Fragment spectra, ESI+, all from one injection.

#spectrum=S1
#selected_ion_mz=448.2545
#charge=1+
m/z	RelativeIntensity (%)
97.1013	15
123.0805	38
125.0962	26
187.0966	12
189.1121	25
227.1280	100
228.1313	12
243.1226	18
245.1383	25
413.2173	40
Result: Ion formula probably C21H38NO9+. Observed at 176 s.
Peaks: 97.1013 C7H13+; 123.0805 C8H11O+; 125.0962 C8H13O+; 187.0966 C9H15O4+; 189.1121 C9H17O4+; 227.1280 C12H19O4+; 243.1226 C12H19O5+; 245.1383 C12H21O5+; 413.2173 C21H33O8+ loss of H2O + NH3

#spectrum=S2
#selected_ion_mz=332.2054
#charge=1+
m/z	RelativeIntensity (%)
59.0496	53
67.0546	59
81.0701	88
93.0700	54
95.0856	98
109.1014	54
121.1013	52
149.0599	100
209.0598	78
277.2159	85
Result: Ion formula probably C16H30NO6+. This scan alone may not settle the call. (p = 0.86). Observed at 176 s.
Peaks: 59.0496 C3H7O+; 67.0546 C5H7+; 81.0701 C6H9+; 93.0700 C7H9+; 95.0856 C7H11+; 109.1014 C8H13+; 121.1013 C9H13+; 149.0599 C9H9O2+ loss of C7H21NO4

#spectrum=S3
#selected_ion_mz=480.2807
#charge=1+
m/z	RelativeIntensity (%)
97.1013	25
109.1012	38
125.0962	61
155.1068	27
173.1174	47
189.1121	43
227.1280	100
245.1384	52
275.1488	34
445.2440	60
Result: Ion formula probably C22H42NO10+. Observed at 176 s.
Peaks: 97.1013 C7H13+; 109.1012 C8H13+; 125.0962 C8H13O+; 155.1068 C9H15O2+; 173.1174 C9H17O3+; 189.1121 C9H17O4+; 227.1280 C12H19O4+; 245.1384 C12H21O5+; 275.1488 C13H23O6+; 445.2440 C22H37O9+ loss of H2O + NH3

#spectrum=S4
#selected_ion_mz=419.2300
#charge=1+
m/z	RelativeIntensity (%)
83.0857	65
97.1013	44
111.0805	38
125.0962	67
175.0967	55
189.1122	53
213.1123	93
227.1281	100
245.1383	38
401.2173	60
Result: Ion formula probably C20H35O9+. Observed at 177 s.
Peaks: 83.0857 C6H11+; 97.1013 C7H13+; 111.0805 C7H11O+; 125.0962 C8H13O+; 175.0967 C8H15O4+; 189.1122 C9H17O4+; 213.1123 C11H17O4+; 227.1281 C12H19O4+ loss of C8H16O5; 245.1383 C12H21O5+ loss of C8H14O4; 401.2173 C20H33O8+ loss of H2O

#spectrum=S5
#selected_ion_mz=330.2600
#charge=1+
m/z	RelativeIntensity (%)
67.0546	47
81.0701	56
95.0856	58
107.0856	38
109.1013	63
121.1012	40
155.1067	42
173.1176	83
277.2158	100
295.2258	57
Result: By mass alone: 121.1012 C9H13+, 109.1013 C8H13+, 107.0856 C8H11+, 95.0856 C7H11+, 81.0701 C6H9+, 67.0546 C5H7+. No confident formula. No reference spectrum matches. Observed at 177 s.

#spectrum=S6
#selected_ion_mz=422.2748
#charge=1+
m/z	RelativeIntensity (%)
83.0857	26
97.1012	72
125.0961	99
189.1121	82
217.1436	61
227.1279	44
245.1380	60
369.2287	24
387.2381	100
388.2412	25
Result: Ion formula probably C20H40NO8+. Observed at 178 s.
Peaks: 83.0857 C6H11+; 97.1012 C7H13+; 125.0961 C8H13O+; 189.1121 C9H17O4+; 217.1436 C11H21O4+; 227.1279 C12H19O4+ loss of C8H21NO4; 245.1380 C12H21O5+ loss of C8H19NO3; 369.2287 C20H33O6+ loss of 2 H2O + NH3; 387.2381 C20H35O7+ loss of H2O + NH3

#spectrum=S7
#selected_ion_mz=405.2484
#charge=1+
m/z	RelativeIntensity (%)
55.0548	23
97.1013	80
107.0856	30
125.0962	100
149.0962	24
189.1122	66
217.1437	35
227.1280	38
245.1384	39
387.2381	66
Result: Ion formula probably C20H37O8+. Observed at 178 s.
Peaks: 55.0548 C4H7+; 97.1013 C7H13+; 107.0856 C8H11+; 125.0962 C8H13O+; 149.0962 C10H13O+; 189.1122 C9H17O4+; 217.1437 C11H21O4+ loss of C9H16O4; 227.1280 C12H19O4+ loss of C8H18O4; 245.1384 C12H21O5+ loss of C8H16O3; 387.2381 C20H35O7+ loss of H2O

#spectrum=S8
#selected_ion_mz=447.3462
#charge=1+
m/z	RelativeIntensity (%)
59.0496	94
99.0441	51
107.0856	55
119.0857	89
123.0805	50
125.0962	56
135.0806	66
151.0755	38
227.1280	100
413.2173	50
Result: Ion formula probably C28H47O4+. (p = 0.59). Observed at 179 s.
Peaks: 59.0496 C3H7O+; 99.0441 C5H7O2+; 107.0856 C8H11+; 119.0857 C9H11+; 123.0805 C8H11O+; 125.0962 C8H13O+; 135.0806 C9H11O+; 151.0755 C9H11O2+; 227.1280 C12H19O4+

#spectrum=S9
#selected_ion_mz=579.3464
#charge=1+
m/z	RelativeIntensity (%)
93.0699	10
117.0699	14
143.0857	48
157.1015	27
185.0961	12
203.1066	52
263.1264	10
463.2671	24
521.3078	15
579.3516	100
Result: By mass alone: 157.1015 C12H13+, 143.0857 C11H11+, 117.0699 C9H9+, 93.0699 C7H9+. No confident formula. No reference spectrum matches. Observed at 179 s.

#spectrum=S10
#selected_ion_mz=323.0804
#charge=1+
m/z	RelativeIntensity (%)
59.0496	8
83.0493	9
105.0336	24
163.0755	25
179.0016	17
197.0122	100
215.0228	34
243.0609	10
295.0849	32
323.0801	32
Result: Reads as metal adduct ion. This scan alone may not settle the call. (p = 0.68). Observed at 181 s.

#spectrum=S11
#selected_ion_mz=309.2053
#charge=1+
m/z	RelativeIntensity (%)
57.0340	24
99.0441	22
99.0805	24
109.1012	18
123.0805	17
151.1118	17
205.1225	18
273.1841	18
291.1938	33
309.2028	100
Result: Losses from the precursor: H2O to 291.1938, 2 H2O to 273.1841. By mass alone: 109.1012 C8H13+, 57.0340 C3H5O+. No confident formula. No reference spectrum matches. Observed at 181 s.

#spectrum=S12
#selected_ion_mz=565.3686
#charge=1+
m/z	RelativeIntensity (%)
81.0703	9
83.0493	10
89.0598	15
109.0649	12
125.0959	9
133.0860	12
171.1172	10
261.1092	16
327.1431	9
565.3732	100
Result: By mass alone: 171.1172 C13H15+, 89.0598 C4H9O2+, 81.0703 C6H9+. Tentative formulas, best first: C27H53N2O10+ (score 0.13, explains 95%); C30H54NaO8+ (score 0.09, explains 100%). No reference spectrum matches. Observed at 182 s.

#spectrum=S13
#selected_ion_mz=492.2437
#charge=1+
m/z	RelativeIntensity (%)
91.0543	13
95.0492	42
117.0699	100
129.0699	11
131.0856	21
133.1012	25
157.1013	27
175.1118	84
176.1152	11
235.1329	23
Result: Ion C22H38NO11+, likely [M+NH4]+ of C22H34O11; structure open. (p = 0.88). Observed at 184 s.
Peaks: 91.0543 C7H7+; 95.0492 C6H7O+; 117.0699 C9H9+; 129.0699 C10H9+; 131.0856 C10H11+; 133.1012 C10H13+; 157.1013 C12H13+; 175.1118 C12H15O+; 235.1329 C14H19O3+

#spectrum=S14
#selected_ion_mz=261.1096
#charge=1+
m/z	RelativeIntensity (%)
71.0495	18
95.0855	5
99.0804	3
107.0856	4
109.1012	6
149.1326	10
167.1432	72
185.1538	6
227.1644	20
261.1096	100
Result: Ion formula probably C13H18NaO4+. This ion alone may not settle the call. Observed at 184 s.

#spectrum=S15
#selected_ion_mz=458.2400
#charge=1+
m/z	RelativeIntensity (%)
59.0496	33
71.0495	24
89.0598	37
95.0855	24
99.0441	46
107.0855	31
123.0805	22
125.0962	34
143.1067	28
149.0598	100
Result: Ion C22H36NO9+, likely [M+NH4]+ of C22H32O9; structure open. This scan alone may not settle the call. (p = 0.82). Observed at 184 s.
Peaks: 59.0496 C3H7O+; 71.0495 C4H7O+; 89.0598 C4H9O2+; 95.0855 C7H11+; 99.0441 C5H7O2+; 107.0855 C8H11+; 123.0805 C8H11O+; 125.0962 C8H13O+; 143.1067 C8H15O2+; 149.0598 C9H9O2+

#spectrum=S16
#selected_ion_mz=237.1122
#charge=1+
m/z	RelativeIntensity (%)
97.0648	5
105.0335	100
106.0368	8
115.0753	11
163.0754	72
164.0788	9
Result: Ion C13H17O4+, likely [M+H]+ of C13H16O4; structure open. This scan alone may not settle the call. (p = 0.87). Observed at 185 s.
Peaks: 97.0648 C6H9O+ loss of C7H8O3; 105.0335 C7H5O+ loss of C6H12O3; 115.0753 C6H11O2+ loss of C7H6O2; 163.0754 C10H11O2+ loss of C3H6O2

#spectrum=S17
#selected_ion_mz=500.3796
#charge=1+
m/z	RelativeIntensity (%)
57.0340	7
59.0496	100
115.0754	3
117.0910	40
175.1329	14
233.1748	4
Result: Likely PPG (8), CC(O)COC(C)COC(C)COC(C)COC(C)COC(C)COC(C)COC(C)CO (C24H50O9, [M+NH4]+). (p = 0.72). Observed at 186 s.
Candidates for C24H50O9 [M+NH4]+, with the chance of each: PPG (8), CC(O)COC(C)COC(C)COC(C)COC(C)COC(C)COC(C)COC(C)CO 0.72; CC(O)COC(C)COC(C)COC(C)COCC(C)OCC(C)OCC(C)OCC(C)O 0.06; something else 0.22
Peaks: 57.0340 C3H5O+; 59.0496 C3H7O+; 117.0910 C6H13O2+; 175.1329 C9H19O3+; 233.1748 C12H25O4+

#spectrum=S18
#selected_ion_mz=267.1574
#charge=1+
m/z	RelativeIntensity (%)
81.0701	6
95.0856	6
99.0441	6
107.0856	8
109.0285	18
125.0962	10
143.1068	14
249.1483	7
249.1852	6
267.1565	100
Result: Tentative formulas, best first: C15H23O4+ (score 0.75, explains 91%). Under C15H23O4+: fragments: 249.1483 C15H21O3+, 143.1068 C8H15O2+, 125.0962 C8H13O+, 109.0285 C6H5O2+, 107.0856 C8H11+, 99.0441 C5H7O2+, 95.0856 C7H11+, 81.0701 C6H9+. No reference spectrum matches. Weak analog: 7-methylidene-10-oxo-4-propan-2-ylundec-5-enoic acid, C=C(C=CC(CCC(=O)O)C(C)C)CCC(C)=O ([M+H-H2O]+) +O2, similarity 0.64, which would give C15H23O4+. Observed at 186 s.

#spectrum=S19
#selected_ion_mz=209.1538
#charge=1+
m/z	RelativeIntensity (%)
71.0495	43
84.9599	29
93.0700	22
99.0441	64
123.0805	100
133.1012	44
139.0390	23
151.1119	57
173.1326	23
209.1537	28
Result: Ion C13H21O2+, likely [M+H]+ of C13H20O2; structure open. (p = 0.79). Observed at 186 s.
Candidates for C13H20O2 [M+H]+, with the chance of each: CC(=O)C=CC12OC1(C)CCCC2(C)C 0.11; 3,5,5-trimethyl-4-(3-oxobutyl)cyclohex-2-en-1-one, CC(=O)CCC1C(C)=CC(=O)CC1(C)C 0.09; something else 0.80
Peaks: 71.0495 C4H7O+ loss of C9H14O; 93.0700 C7H9+ loss of C6H12O2; 99.0441 C5H7O2+ loss of C8H14; 123.0805 C8H11O+ loss of C5H10O; 133.1012 C10H13+ loss of C3H8O2; 151.1119 C10H15O+ loss of C3H6O; 173.1326 C13H17+ loss of 2 H2O; 209.1537 C13H21O2+ precursor

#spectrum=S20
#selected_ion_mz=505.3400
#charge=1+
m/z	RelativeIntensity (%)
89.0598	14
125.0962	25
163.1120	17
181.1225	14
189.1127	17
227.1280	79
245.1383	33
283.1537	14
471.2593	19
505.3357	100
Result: By mass alone: 89.0598 C4H9O2+. No confident formula. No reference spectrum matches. Observed at 187 s.

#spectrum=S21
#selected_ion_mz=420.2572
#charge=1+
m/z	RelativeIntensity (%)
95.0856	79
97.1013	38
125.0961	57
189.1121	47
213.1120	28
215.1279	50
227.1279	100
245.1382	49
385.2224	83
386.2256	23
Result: Ion formula probably C20H38NO8+. This scan alone may not settle the call. (p = 0.70). Observed at 187 s.
Peaks: 95.0856 C7H11+; 97.1013 C7H13+; 125.0961 C8H13O+; 189.1121 C9H17O4+; 213.1120 C11H17O4+; 215.1279 C11H19O4+; 227.1279 C12H19O4+ loss of C8H19NO4; 245.1382 C12H21O5+ loss of C8H17NO3; 385.2224 C20H33O7+ loss of H2O + NH3

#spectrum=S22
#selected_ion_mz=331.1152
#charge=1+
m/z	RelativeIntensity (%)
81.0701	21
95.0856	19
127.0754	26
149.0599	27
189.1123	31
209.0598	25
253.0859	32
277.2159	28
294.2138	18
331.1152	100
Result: By mass alone: 95.0856 C7H11+, 81.0701 C6H9+. No confident formula. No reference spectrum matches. Observed at 187 s.

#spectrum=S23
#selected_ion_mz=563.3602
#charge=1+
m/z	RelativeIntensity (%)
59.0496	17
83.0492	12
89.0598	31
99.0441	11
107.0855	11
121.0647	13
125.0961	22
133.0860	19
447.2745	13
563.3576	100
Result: By mass alone: 107.0855 C8H11+, 89.0598 C4H9O2+, 59.0496 C3H7O+. Tentative formulas, best first: C32H51O8+ (score 0.21, explains 100%). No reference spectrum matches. Observed at 188 s.

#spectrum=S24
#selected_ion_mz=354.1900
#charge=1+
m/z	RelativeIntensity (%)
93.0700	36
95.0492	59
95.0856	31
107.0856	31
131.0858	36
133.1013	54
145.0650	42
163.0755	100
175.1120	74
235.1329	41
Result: Composition C18H28NO6+; not identified further. This scan alone may not settle the call. (p = 0.91). Observed at 188 s.
Peaks: 93.0700 C7H9+; 95.0492 C6H7O+; 95.0856 C7H11+; 107.0856 C8H11+; 131.0858 C10H11+; 133.1013 C10H13+; 145.0650 C10H9O+; 163.0755 C10H11O2+ loss of C8H17NO4; 175.1120 C12H15O+ loss of C6H13NO5; 235.1329 C14H19O3+ loss of C4H9NO3

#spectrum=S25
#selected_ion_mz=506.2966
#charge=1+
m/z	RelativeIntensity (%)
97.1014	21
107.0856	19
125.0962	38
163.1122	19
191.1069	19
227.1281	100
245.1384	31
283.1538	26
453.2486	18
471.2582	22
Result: Ion C24H44NO10+, likely [M+NH4]+ of C24H40O10; structure open. (p = 0.85). Observed at 189 s.
Peaks: 97.1014 C7H13+; 107.0856 C8H11+; 125.0962 C8H13O+; 163.1122 C11H15O+; 191.1069 C12H15O2+; 227.1281 C12H19O4+; 245.1384 C12H21O5+; 283.1538 C15H23O5+; 453.2486 C24H37O8+ loss of 2 H2O + NH3; 471.2582 C24H39O9+ loss of H2O + NH3

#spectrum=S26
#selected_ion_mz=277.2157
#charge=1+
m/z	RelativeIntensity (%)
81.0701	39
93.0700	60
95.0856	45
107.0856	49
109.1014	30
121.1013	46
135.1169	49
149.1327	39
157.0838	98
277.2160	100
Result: Composition C18H29O2+; not identified further. (p = 1.00). Observed at 189 s.
Peaks: 81.0701 C6H9+ loss of C12H20O2; 93.0700 C7H9+ loss of C11H20O2; 95.0856 C7H11+ loss of C11H18O2; 107.0856 C8H11+ loss of C10H18O2; 109.1014 C8H13+ loss of C10H16O2; 121.1013 C9H13+ loss of C9H16O2; 135.1169 C10H15+ loss of C8H14O2; 149.1327 C11H17+ loss of C7H12O2; 277.2160 C18H29O2+ precursor

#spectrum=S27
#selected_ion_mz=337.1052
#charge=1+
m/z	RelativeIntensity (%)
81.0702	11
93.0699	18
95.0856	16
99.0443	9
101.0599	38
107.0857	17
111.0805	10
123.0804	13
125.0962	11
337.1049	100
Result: Ion formula probably C15H22KO6+. This scan alone may not settle the call. (p = 0.84). Observed at 190 s.
Peaks: 81.0702 C6H9+; 93.0699 C7H9+; 95.0856 C7H11+; 99.0443 C5H7O2+; 101.0599 C5H9O2+; 107.0857 C8H11+; 111.0805 C7H11O+; 123.0804 C8H11O+; 125.0962 C8H13O+; 337.1049 C15H22KO6+ precursor

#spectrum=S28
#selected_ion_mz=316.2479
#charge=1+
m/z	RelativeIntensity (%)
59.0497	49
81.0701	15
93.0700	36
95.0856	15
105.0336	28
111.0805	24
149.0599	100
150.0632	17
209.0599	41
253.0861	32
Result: Ion formula probably C17H34NO4+. This scan alone may not settle the call. (p = 0.83). Observed at 190 s.
Peaks: 59.0497 C3H7O+; 81.0701 C6H9+; 93.0700 C7H9+; 95.0856 C7H11+; 105.0336 C7H5O+; 111.0805 C7H11O+; 149.0599 C9H9O2+ loss of C8H25NO2

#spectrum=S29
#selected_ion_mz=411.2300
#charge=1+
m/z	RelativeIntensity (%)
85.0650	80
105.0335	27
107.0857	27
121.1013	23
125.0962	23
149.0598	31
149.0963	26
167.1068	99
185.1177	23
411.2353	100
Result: By mass alone: 121.1013 C9H13+, 107.0857 C8H11+. Tentative formulas, best first: C22H36O5P+ (score 0.10, explains 100%). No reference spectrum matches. Observed at 190 s.

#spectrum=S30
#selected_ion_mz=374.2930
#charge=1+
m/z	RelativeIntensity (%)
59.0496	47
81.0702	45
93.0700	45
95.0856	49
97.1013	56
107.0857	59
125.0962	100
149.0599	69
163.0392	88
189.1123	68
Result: By mass alone: 107.0857 C8H11+, 97.1013 C7H13+, 95.0856 C7H11+, 93.0700 C7H9+, 81.0702 C6H9+, 59.0496 C3H7O+. No confident formula. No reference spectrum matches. Observed at 190 s.

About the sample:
Acquired on: Q Exactive
Study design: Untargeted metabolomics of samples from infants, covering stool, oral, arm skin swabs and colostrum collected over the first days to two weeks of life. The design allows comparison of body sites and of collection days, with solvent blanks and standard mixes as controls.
Run type: medium control
Method: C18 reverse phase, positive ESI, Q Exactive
Extract: ethanol-water (9:1)
Tags: SEED, untargeted metabolomics, fecal
